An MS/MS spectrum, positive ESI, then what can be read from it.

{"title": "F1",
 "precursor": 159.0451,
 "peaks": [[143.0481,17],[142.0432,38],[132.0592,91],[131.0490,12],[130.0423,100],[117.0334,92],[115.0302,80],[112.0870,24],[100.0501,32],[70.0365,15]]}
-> Mass differences fit CO to 131.0490, C2H2O to 117.0334. Fragments with one fitting formula: 100.0501 C3H6N3O+. No formula scored well. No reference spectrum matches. Retention 0.6 min.

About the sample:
Organism or sample type: Polyozellus atrolazulins
Mass spectrometer: impact HD
Study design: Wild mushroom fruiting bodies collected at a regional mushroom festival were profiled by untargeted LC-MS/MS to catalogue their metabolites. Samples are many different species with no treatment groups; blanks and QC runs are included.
Material: mushroom fruiting body tissue
Setting: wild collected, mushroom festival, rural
Extract: methanol
Data set: Mount Pisgah Mushrooms 2019 Samples
